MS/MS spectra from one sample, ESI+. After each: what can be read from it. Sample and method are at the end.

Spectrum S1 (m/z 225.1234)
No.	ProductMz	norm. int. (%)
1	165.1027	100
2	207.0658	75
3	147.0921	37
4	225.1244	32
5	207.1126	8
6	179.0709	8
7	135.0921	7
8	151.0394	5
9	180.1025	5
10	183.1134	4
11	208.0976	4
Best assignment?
Likely formula C11H16N2O3 ([M+H]+, ion C11H17N2O3+). RT = 8.3 min.
Peak formulas, by exact mass: 135.0921 C8H11N2+ (C3H6O3 lost); 147.0921 C9H11N2+ (C2H6O3 lost); 151.0394 C8H7O3+ (C3H10N2 lost); 165.1027 C9H13N2O+ (C2H4O2 lost); 179.0709 C10H11O3+ (CH6N2 lost); 180.1025 C10H14NO2+ (CH3NO lost); 183.1134 C9H15N2O2+ (C2H2O lost); 208.0976 C11H14NO3+ (NH3 lost); 225.1244 C11H17N2O3+ (precursor)

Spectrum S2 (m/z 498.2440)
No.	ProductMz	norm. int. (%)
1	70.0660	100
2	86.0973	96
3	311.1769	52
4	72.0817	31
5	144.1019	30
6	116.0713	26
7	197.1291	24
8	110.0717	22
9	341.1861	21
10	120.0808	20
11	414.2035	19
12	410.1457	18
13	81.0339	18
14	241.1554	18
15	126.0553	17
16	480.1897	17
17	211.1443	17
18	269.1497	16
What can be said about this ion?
Small ions: 126.0553 C6H8NO2+, 116.0713 C5H10NO2+, 110.0717 C5H8N3+, 86.0973 C5H12N+, 81.0339 C5H5O+, 70.0660 C4H8N+. Possible markers: 110.0717 (histidine immonium), 86.0973 (leucine or isoleucine immonium), 70.0660 (proline immonium). RT = 8.3 min

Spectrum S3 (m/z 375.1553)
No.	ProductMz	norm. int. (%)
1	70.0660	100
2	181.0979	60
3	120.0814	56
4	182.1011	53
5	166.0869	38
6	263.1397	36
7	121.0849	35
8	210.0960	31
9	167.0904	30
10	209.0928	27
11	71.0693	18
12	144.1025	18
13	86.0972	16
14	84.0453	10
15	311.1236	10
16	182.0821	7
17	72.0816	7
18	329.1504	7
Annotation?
Tentative composition C19H23N2O6+. RT = 8.3 min.
Peak formulas, by exact mass: 70.0660 C4H8N+; 72.0816 C4H10N+; 84.0453 C4H6NO+; 86.0972 C5H12N+; 120.0814 C8H10N+; 144.1025 C7H14NO2+; 166.0869 C9H12NO2+; 181.0979 C9H13N2O2+; 182.0821 C9H12NO3+; 209.0928 C10H13N2O3+; 263.1397 C14H19N2O3+; 329.1504 C18H21N2O4+ (CH2O2 lost)

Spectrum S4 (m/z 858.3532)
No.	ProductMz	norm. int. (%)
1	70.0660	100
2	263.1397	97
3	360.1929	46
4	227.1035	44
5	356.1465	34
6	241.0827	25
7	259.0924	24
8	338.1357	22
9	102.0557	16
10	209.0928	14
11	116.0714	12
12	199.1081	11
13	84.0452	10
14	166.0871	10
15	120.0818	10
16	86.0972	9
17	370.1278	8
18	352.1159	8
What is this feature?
Small ions: 166.0871 C9H12NO2+, 120.0818 C8H10N+, 116.0714 C5H10NO2+, 102.0557 C4H8NO2+, 86.0972 C5H12N+, 84.0452 C4H6NO+, 70.0660 C4H8N+. Possible markers: 70.0660 (proline immonium). RT = 8.3 min

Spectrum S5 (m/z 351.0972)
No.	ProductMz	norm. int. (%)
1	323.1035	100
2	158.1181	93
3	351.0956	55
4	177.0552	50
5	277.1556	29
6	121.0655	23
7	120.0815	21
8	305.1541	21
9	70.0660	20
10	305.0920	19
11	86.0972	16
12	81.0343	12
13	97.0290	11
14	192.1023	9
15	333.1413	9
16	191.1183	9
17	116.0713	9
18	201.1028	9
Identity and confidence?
Losses from the precursor: CO to 323.1035. Small ions: 158.1181 C8H16NO2+, 121.0655 C8H9O+, 120.0815 C8H10N+, 116.0713 C5H10NO2+, 97.0290 C5H5O2+, 86.0972 C5H12N+, 81.0343 C5H5O+. Possible markers: 120.0815 (phenylalanine immonium), 86.0972 (leucine or isoleucine immonium). RT = 8.4 min

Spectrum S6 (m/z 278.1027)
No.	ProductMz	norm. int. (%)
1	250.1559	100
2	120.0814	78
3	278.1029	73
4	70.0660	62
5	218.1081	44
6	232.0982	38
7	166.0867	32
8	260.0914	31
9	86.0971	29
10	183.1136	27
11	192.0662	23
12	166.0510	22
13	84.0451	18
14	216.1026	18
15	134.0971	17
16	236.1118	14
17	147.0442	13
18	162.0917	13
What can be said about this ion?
Tentative composition C14H16NO5+. A better scan would help confirm this. RT = 8.3 min.
Peak formulas, by exact mass: 70.0660 C4H8N+; 84.0451 C4H6NO+; 120.0814 C8H10N+; 134.0971 C9H12N+; 147.0442 C9H7O2+; 162.0917 C10H12NO+; 166.0510 C8H8NO3+; 166.0867 C9H12NO2+; 192.0662 C10H10NO3+ (C4H6O2 lost); 216.1026 C13H14NO2+ (CH2O3 lost); 232.0982 C13H14NO3+ (CH2O2 lost); 278.1029 C14H16NO5+ (precursor)

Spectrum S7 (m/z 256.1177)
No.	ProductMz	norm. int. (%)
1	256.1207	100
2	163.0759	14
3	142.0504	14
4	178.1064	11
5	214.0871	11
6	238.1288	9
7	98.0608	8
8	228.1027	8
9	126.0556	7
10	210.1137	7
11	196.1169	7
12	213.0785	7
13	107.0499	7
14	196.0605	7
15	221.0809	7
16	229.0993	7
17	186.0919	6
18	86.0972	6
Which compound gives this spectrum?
Losses from the precursor: H2O + NH3 to 221.0809, CH2O2 to 210.1137. Small ions: 142.0504 C6H8NO3+, 126.0556 C6H8NO2+, 107.0499 C7H7O+, 98.0608 C5H8NO+, 86.0972 C5H12N+. Possible markers: 86.0972 (leucine or isoleucine immonium). RT = 8.3 min

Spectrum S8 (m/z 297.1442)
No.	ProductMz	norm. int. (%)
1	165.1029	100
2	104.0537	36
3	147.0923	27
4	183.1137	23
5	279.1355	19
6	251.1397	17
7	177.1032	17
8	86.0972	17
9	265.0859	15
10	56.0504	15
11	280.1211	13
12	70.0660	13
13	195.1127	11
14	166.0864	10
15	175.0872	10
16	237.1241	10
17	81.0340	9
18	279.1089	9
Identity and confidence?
Tentative composition C14H21N2O5+. RT = 8.3 min.
Peak formulas, by exact mass: 56.0504 C3H6N+; 70.0660 C4H8N+; 81.0340 C5H5O+; 86.0972 C5H12N+; 147.0923 C9H11N2+; 165.1029 C9H13N2O+; 166.0864 C9H12NO2+; 175.0872 C10H11N2O+; 177.1032 C10H13N2O+; 183.1137 C9H15N2O2+; 195.1127 C10H15N2O2+; 237.1241 C12H17N2O3+ (C2H4O2 lost); 251.1397 C13H19N2O3+ (CH2O2 lost); 279.1355 C14H19N2O4+ (H2O lost)

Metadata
Source given for the study: cereal vinegar sediment (food)
Acquired on: Q Exactive HF-X
This injection: extract: 80% methanol; method: positive mode, HSS T3, Q Exactive HF-X; material: cereal vinegar sediment
Data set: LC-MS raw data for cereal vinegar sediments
